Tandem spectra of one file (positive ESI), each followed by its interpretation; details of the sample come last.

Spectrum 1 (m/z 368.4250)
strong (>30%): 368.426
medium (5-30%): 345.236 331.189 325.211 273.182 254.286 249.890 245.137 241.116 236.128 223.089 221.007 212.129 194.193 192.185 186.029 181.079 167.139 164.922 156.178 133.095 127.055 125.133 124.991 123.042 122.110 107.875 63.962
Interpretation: Ion formula probably C25H54N+. This scan alone may not settle the call. Much of the strong signal is not assigned to this ion. Elutes at 454 s.

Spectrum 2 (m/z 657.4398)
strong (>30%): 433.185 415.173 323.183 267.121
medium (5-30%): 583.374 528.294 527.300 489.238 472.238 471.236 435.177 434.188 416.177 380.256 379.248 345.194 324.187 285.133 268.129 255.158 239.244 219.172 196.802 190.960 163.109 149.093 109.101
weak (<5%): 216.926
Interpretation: [M+H]+ of C39H60O8; best candidate, uncertain: CC(C)(C)c1cc(CCC(=O)OCC(CO)(CO)COC(=O)CCc2cc(C(C)(C)C)c(O)c(C(C)(C)C)c2)cc(C(C)(C)C)c1O. Class: Benzene and substituted derivatives. Elutes at 489 s.
Possible structures for C39H60O8 [M+H]+ (probability): CC(C)(C)c1cc(CCC(=O)OCC(CO)(CO)COC(=O)CCc2cc(C(C)(C)C)c(O)c(C(C)(C)C)c2)cc(C(C)(C)C)c1O (61%); CC(C)(C)c1cc(CCC(=O)OCC(C)(COC(=O)CCc2cc(C(C)(C)C)c(O)c(C(C)(C)C)c2)C(O)O)cc(C(C)(C)C)c1O (7%); other (32%)

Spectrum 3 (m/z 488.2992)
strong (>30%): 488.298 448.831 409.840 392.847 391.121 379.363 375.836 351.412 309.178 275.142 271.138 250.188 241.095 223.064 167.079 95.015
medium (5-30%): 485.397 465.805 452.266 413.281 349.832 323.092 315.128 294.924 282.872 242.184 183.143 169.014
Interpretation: Ion formula C26H43NNaO6+; adduct and structure open. Another ion of the same compound would help confirm this. Much of the strong signal is not assigned to this ion. Elutes at 264 s.

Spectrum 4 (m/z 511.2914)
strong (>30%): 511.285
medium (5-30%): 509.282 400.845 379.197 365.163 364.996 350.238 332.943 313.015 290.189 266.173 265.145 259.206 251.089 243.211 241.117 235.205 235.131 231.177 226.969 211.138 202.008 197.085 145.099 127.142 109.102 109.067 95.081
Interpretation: Ion formula probably C26H40N4NaO5+. The call may need more than this one scan. Elutes at 372 s.

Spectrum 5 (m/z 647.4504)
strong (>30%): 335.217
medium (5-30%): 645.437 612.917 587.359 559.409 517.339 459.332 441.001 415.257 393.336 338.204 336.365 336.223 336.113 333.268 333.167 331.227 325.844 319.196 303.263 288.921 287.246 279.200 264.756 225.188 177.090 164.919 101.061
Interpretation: Ion formula probably C36H64NaO8+. The call may need more than this one scan. Elutes at 486 s.

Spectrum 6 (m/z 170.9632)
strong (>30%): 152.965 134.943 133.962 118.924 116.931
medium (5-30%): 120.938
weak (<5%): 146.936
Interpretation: Likely inorganic or metal-containing ion. Elutes at 160 s.

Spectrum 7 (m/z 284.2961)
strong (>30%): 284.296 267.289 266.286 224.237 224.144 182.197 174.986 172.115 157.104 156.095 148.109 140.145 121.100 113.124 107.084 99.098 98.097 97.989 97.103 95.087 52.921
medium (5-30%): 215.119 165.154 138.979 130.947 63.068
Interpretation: Precursor loses H2O to 266.286. Ion formula probably C18H38NO+. Much of the strong signal is not assigned to this ion. Elutes at 558 s.

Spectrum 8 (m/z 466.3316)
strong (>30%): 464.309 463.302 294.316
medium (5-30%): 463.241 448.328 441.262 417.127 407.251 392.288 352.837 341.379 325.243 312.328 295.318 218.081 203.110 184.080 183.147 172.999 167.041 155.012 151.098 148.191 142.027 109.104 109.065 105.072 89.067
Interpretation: Ion formula probably C23H49NO6P+. Class: Glycerophospholipids. Elutes at 433 s.

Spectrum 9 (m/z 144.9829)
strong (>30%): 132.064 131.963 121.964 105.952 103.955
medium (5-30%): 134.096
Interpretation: Likely inorganic or metal-containing ion. This scan alone may not settle the call. Elutes at 578 s.

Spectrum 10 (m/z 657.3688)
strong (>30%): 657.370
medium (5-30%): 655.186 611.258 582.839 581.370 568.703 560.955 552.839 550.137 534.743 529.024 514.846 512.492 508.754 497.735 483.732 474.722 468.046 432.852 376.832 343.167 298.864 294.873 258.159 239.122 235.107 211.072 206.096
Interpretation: Ion formula probably C28H58NaO15+. Another ion of the same compound would help confirm this. Elutes at 242 s.

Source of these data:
The study covers: Acropora, Porites
Mass spectrometer: maXis
Study design: Coral holobionts on remote reef islands were sampled along transects across the interface with competing algae or other corals. Samples A to E run from coral, through the interaction zone, into the competitor. The study tests how self versus non-self interactions change the coral metabolome.
Extract: 70% methanol
Method: maXis qTOF positive mode
Health: black reef (iron enriched)
Material: coral or algae tissue disc
Title: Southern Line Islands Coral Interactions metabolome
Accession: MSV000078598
